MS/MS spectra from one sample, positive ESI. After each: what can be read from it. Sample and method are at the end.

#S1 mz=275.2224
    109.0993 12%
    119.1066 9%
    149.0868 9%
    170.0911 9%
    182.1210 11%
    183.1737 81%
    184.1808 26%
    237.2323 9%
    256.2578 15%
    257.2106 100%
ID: Tentatively the lipid MG 12:0 (C15H30O4, [M+H]+). Confidence 0.58. Eluted at 7.3 min.
Assigned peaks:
- 119.1066: C6H15O2+
- 183.1737: C12H23O+
- 257.2106: C15H29O3+

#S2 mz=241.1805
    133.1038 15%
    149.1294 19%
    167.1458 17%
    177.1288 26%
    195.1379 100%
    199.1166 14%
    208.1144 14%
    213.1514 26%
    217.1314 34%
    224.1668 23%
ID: Mass differences fit C2H6O to 195.1379. Eluted at 6.4 min.

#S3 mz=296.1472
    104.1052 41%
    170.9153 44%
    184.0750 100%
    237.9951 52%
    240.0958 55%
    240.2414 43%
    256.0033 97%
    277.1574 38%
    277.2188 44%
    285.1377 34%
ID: No confident match or formula. Eluted at 7.6 min.

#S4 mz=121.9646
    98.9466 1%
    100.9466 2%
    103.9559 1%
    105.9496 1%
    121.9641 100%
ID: Likely inorganic or metal-containing ion. Confidence 0.80. Eluted at 13.0 min.

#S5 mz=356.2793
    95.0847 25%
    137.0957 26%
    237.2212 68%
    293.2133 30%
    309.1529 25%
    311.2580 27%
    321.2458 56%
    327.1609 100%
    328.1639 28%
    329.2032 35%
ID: Tentative composition C20H38NO4+. Some main peaks are unassigned, so the spectrum may be mixed. Eluted at 8.9 min.

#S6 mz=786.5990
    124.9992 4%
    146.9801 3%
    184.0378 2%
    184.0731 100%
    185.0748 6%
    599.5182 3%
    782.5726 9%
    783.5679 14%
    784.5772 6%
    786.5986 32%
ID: Ion formula C44H85NO8P+; adduct and structure open. Likely class: Glycerophospholipids. A better scan would help confirm this. Confidence 0.97. Eluted at 10.1 min.
Assigned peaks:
- 184.0731: C5H15NO4P+
- 786.5986: C44H85NO8P+ precursor

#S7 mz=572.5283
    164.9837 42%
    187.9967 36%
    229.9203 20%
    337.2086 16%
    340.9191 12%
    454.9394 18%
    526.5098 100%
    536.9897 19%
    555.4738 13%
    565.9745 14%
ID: Likely inorganic or metal-containing ion. Confidence 0.65. Eluted at 15.0 min.

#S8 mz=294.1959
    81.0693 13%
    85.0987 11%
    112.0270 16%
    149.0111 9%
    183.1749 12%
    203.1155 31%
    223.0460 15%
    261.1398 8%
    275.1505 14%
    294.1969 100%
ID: Fragments with one fitting formula: 81.0693 C6H9+. Eluted at 7.3 min.

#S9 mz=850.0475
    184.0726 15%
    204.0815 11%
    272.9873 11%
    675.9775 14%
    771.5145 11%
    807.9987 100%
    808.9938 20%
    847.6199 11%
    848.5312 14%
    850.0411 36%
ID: Mass differences fit C3H6 to 807.9987. Eluted at 11.6 min.

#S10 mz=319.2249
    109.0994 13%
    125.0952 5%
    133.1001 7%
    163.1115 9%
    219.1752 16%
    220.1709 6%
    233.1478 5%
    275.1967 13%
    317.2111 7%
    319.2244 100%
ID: Fragments with one fitting formula: 163.1115 C11H15O+, 133.1001 C10H13+. Eluted at 9.3 min.

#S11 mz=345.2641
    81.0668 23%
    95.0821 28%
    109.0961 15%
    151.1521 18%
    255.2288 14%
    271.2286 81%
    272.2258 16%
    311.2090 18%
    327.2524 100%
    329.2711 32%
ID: Ion formula C19H37O5+; adduct and structure open. Eluted at 6.8 min.

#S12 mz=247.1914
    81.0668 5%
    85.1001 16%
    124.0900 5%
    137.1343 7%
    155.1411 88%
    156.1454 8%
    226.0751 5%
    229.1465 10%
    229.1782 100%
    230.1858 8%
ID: Tentative composition C13H27O4+. This spectrum alone may not be enough to confirm it. Confidence 0.52. Eluted at 6.1 min.
Assigned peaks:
- 85.1001: C6H13+
- 229.1782: C13H25O3+

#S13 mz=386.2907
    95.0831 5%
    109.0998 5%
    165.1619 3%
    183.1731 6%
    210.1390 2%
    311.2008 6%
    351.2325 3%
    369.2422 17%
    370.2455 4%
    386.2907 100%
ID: Tentative composition C21H40NO5+. A better scan would help confirm this. Eluted at 5.9 min.

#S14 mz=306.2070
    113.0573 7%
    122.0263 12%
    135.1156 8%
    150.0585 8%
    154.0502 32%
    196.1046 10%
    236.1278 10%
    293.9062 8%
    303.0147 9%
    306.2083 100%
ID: Fragments with one fitting formula: 135.1156 C10H15+. Eluted at 7.9 min.

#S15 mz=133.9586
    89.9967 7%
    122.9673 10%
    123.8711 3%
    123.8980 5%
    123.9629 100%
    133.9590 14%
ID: Likely inorganic or metal-containing ion. A better scan would help confirm this. Confidence 0.78. Eluted at 14.3 min.

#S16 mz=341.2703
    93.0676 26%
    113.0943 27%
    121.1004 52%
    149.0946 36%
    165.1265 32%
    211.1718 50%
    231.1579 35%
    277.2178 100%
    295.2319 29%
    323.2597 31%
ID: Tentative composition C20H37O4+. A better scan would help confirm this. Some main peaks are unassigned, so the spectrum may be mixed. Eluted at 8.2 min.

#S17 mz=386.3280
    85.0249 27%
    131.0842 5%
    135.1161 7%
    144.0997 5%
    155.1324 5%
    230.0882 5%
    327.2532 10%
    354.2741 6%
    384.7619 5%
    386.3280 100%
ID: Mass differences fit C3H9N to 327.2532. Fragments with one fitting formula: 135.1161 C10H15+. Eluted at 7.5 min.

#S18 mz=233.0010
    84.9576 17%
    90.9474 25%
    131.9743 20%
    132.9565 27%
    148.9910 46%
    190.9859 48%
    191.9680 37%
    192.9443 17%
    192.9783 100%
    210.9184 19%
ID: Likely inorganic or metal-containing ion. Confidence 0.65. Eluted at 15.0 min.

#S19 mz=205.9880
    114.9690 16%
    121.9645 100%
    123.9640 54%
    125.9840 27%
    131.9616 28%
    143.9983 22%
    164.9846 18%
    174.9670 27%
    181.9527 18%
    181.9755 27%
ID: Likely inorganic or metal-containing ion. Confidence 0.65. Eluted at 15.0 min.

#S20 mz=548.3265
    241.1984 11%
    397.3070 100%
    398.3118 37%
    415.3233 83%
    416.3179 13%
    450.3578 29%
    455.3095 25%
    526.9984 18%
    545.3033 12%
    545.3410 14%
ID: Tentative composition C27H50NO8S+. A better scan would help confirm this. Eluted at 5.9 min.

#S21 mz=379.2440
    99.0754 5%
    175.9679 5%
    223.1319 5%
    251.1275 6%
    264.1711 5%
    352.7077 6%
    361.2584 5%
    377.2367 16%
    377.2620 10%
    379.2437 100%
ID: Unassigned. Eluted at 7.7 min.

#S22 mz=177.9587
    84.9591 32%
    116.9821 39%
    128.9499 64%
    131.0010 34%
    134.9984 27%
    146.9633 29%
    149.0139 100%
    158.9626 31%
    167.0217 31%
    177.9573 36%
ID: Likely inorganic or metal-containing ion. Confidence 0.65. Eluted at 15.0 min.

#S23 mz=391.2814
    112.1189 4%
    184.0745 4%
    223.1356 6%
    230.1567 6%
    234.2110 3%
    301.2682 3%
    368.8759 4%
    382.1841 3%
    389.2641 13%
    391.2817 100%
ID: Not annotated. Eluted at 10.3 min.

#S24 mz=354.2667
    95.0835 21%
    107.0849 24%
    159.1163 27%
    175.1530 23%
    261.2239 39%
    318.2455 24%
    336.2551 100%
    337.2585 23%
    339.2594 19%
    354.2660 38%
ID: Mass differences fit H2O to 336.2551, 2 H2O to 318.2455. Fragments with one fitting formula: 107.0849 C8H11+. Eluted at 6.9 min.

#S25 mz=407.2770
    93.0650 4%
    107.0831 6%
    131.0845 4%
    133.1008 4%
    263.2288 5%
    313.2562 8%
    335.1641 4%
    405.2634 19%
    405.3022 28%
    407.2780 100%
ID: Fragments with one fitting formula: 133.1008 C10H13+, 131.0845 C10H11+. Eluted at 9.3 min.

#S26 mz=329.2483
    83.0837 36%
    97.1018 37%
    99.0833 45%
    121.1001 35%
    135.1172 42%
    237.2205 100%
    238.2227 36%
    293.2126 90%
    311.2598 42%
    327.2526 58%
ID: Tentative composition C22H33O2+. Eluted at 7.0 min.

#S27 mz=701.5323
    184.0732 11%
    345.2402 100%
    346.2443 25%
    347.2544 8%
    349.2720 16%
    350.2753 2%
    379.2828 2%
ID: Not annotated. Eluted at 9.9 min.

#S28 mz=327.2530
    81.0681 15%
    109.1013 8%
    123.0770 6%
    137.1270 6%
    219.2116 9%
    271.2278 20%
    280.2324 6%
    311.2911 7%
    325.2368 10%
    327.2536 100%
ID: Tentative composition C19H35O4+. A better scan would help confirm this. Eluted at 6.9 min.

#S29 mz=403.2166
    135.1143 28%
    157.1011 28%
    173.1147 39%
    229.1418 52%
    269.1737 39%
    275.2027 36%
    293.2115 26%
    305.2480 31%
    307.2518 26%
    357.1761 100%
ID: Fragments with one fitting formula: 157.1011 C12H13+. Eluted at 6.2 min.

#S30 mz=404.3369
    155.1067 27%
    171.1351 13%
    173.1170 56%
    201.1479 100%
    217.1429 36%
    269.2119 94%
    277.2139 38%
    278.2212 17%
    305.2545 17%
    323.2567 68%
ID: Tentative composition C22H46NO5+. Confidence 0.82. Eluted at 7.9 min.
Structure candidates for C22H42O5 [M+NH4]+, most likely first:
- 3-(10-hydroxydecanoyloxy)dodecanoic acid, CCCCCCCCCC(CC(=O)O)OC(=O)CCCCCCCCCO: 10%
- not listed: 90%
Assigned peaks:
- 155.1067: C9H15O2+
- 173.1170: C9H17O3+
- 201.1479: C11H21O3+
- 217.1429: C11H21O4+
- 323.2567: C20H35O3+

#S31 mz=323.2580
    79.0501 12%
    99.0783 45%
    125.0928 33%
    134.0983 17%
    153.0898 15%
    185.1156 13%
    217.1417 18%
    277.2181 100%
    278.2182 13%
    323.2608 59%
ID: No confident match or formula. Eluted at 8.0 min.

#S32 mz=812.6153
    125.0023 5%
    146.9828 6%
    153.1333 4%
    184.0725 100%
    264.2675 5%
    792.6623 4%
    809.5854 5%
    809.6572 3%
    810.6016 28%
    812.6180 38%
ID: [M+H]+ of PC 38:3, C46H86NO8P. A better scan would help confirm this. Confidence 0.93. Eluted at 13.1 min.
Assigned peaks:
- 146.9828: C4H4O4P+
- 184.0725: C5H15NO4P+
- 264.2675: C18H34N+
- 812.6180: C46H87NO8P+ precursor

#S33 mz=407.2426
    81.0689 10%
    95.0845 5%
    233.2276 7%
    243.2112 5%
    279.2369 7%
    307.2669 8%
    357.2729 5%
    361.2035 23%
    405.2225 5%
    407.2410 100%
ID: Tentative composition C23H35O6+. Eluted at 6.8 min.

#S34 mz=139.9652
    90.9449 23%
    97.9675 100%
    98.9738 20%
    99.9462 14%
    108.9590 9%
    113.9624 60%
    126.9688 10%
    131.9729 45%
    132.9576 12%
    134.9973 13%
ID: Likely inorganic or metal-containing ion. Confidence 0.65. Eluted at 15.0 min.

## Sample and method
Organism or sample type: Mus musculus
MS platform: maXis
Preparation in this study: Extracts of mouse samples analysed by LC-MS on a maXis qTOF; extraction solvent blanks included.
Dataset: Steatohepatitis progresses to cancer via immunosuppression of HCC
Keywords: HCC, NAFLD, NASH
Accession: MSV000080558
